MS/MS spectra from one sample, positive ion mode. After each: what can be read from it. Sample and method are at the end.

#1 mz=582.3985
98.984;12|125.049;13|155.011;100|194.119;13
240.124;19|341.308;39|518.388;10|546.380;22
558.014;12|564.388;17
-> Mass differences fit H2O to 564.388, 2 H2O to 546.380. No formula scored well. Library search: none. RT 450 s.

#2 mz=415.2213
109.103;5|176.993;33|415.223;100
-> [M+Na]+ of C19H37O6P; probably CPA(16:0/0:0), CCCCCCCCCCCCCCCC(=O)OCC1COP(=O)(O)O1 or a near isomer. Likely class: Glycerophospholipids. RT 473 s.
Chance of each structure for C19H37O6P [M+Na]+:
- 83% CPA(16:0/0:0), CCCCCCCCCCCCCCCC(=O)OCC1COP(=O)(O)O1
- 17% other
Peak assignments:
- 109.103 = C8H13+
- 176.993 = C3H7NaO5P+
- 415.223 = C19H37NaO6P+ (precursor)

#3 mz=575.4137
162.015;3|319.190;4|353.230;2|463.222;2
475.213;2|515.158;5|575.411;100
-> The ion is C29H60NaO9+. Another ion of the same compound would help confirm this. RT 488 s.

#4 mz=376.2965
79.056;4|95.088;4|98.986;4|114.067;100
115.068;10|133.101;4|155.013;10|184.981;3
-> Candidate ion formulas, none certain: C22H38N3O2+, score 0.62. The first would be C22H37N3O2 as [M+H]+. If C22H38N3O2+: peaks explained: 133.101 C10H13+, 114.067 C4H8N3O+, 79.056 C6H7+. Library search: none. RT 500 s.

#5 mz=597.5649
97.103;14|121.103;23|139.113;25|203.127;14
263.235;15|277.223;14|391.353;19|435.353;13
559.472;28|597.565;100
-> Fragments with one fitting formula: 121.103 C9H13+, 97.103 C7H13+. No formula scored well. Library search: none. RT 569 s.

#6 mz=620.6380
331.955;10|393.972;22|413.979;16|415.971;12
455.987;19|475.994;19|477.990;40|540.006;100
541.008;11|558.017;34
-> Reads as inorganic or metal-containing ion. RT 632 s.

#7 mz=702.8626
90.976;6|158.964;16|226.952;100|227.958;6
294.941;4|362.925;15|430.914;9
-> Probably not a sample metabolite as such: salt cluster ion, C7H14O21P2Na9+. RT 791 s.

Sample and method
Source: Homo sapiens
Instrument: maXis
Method: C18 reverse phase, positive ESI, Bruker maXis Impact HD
Clinical group: HIV infection
Material: blood plasma
Extract: ethanol-water (9:1)
Dataset: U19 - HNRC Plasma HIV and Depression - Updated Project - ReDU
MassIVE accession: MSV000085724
